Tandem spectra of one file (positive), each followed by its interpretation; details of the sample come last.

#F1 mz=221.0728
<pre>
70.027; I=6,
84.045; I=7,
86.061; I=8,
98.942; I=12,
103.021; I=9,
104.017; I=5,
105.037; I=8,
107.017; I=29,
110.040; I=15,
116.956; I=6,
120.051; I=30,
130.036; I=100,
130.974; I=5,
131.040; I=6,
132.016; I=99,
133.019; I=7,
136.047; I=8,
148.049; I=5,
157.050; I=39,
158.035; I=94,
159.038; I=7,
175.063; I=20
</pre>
Fragments with one fitting formula: 84.045 C4H6NO+. No confident formula. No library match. Retention time: 0.6 min.

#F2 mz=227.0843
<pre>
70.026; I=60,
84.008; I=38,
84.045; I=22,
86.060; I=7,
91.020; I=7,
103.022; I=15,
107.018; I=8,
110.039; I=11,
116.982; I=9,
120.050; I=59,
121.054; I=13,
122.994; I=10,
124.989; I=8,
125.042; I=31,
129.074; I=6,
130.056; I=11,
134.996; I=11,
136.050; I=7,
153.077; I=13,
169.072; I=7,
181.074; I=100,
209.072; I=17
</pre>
Fragments with one fitting formula: 153.077 C6H9N4O+, 86.060 C4H8NO+, 84.045 C4H6NO+, 84.008 C3H2NO2+. No confident formula. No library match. Retention time: 0.6 min.

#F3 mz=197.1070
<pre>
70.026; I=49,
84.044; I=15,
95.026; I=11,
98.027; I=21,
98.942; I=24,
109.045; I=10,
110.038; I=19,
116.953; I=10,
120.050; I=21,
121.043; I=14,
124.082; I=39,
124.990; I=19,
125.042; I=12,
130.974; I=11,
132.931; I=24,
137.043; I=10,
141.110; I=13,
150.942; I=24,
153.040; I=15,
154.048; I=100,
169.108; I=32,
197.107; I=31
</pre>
No confident formula. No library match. Retention time: 0.6 min.

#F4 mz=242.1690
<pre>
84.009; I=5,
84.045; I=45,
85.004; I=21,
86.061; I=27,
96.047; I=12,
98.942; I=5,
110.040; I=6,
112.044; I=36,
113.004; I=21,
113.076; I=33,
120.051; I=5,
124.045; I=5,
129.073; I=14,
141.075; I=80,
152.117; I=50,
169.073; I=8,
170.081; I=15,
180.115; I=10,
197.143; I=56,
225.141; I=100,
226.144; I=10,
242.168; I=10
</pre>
No confident formula. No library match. Retention time: 0.6 min.

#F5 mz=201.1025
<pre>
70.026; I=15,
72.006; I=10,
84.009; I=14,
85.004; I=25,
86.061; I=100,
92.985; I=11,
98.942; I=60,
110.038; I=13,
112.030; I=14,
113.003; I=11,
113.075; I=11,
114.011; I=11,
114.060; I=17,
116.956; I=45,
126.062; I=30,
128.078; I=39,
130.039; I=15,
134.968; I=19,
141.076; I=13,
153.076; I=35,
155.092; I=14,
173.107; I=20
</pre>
Mass differences fit CO to 173.107, C3H9NO2 to 110.038. Fragments with one fitting formula: 173.107 C11H13N2+. No confident formula. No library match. Retention time: 0.7 min.

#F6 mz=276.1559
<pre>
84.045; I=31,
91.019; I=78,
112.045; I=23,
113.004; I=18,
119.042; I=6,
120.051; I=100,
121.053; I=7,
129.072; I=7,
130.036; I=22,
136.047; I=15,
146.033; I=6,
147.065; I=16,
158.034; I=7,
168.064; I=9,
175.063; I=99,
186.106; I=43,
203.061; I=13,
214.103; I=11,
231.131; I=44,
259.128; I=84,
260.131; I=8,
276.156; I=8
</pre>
Mass differences fit NH3 to 259.128. Fragments with one fitting formula: 84.045 C4H6NO+. No confident formula. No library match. Retention time: 0.7 min.

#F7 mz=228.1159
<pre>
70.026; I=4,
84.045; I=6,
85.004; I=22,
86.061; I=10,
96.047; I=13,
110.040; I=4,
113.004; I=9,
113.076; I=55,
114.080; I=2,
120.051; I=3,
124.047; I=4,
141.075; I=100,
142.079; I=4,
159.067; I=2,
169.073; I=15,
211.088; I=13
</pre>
Mass differences fit NH3 to 211.088. Fragments with one fitting formula: 84.045 C4H6NO+. No confident formula. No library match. Retention time: 0.8 min.

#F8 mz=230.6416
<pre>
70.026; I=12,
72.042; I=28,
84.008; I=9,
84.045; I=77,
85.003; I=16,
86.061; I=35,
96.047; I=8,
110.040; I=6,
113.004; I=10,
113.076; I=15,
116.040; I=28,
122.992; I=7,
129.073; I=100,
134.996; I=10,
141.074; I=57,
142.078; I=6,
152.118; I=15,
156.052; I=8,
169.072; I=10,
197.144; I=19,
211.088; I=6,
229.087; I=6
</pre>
No confident formula. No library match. Retention time: 1.0 min.

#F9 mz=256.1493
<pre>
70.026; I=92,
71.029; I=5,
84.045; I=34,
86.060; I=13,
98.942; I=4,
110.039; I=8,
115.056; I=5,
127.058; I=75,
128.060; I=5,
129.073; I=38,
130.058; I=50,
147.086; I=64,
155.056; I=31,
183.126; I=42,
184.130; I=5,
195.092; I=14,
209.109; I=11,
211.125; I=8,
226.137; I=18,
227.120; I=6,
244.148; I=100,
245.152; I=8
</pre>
Fragments with one fitting formula: 86.060 C4H8NO+, 84.045 C4H6NO+. No confident formula. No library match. Retention time: 1.0 min.

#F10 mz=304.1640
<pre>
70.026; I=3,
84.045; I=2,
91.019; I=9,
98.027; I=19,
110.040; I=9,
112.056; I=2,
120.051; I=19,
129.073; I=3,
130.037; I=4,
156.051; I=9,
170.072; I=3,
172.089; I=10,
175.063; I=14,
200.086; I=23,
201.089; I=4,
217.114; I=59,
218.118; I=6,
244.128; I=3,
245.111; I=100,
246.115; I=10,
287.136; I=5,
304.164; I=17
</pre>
Reads as magnesium adduct ion (MgC14H29O3Cl+). Confidence 0.91. Retention time: 1.0 min.

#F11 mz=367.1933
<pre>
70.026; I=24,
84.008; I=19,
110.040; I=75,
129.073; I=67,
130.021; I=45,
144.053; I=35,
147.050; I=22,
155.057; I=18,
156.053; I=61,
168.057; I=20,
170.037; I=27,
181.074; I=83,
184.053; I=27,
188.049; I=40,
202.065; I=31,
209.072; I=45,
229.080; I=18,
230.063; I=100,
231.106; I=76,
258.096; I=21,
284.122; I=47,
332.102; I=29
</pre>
Fragments with one fitting formula: 84.008 C3H2NO2+. No confident formula. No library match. Retention time: 1.0 min.

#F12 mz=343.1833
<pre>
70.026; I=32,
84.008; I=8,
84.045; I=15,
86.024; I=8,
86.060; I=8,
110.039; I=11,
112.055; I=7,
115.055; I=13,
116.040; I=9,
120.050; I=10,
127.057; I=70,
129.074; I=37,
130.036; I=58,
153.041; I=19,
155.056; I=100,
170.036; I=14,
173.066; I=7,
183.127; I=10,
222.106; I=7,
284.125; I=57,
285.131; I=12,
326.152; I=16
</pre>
Fragments with one fitting formula: 86.060 C4H8NO+, 86.024 C3H4NO2+, 84.045 C4H6NO+, 84.008 C3H2NO2+. No confident formula. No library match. Retention time: 1.1 min.

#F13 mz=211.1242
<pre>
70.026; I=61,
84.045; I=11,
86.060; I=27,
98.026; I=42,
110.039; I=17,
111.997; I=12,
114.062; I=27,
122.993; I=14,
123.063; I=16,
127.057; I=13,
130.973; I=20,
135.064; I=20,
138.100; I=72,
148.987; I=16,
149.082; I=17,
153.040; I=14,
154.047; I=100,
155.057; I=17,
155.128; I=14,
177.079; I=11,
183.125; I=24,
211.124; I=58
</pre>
No confident formula. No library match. Retention time: 1.1 min.

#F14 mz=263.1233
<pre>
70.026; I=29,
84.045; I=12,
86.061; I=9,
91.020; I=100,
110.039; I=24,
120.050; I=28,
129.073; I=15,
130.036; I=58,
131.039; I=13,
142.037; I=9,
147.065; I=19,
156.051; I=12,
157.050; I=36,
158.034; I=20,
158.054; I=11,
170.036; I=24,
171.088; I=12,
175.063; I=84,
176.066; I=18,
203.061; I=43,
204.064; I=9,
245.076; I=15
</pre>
Fragments with one fitting formula: 171.088 C6H11N4O2+, 147.065 C6H11O4+, 86.061 C4H8NO+. No confident formula. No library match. Retention time: 1.2 min.

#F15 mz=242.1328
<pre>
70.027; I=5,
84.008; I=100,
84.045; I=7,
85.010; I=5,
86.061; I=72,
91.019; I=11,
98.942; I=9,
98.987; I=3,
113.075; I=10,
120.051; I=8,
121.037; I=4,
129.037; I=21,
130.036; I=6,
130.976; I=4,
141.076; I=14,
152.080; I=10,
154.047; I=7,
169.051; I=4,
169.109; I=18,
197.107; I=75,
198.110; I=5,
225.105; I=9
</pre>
Fragments with one fitting formula: 84.045 C4H6NO+. No confident formula. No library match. Retention time: 1.3 min.

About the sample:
Species named by the depositors: Skin microbe isolates
Instrument: impact HD
Study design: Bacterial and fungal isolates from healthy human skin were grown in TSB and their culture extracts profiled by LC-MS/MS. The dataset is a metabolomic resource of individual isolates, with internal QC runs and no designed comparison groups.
Sample metadata: material: culture extract of skin isolate; setting: human skin isolate; medium: TSB; extract: SPE HLB, 100% MeOH elution
Study: Human Skin Microbiome Isolates
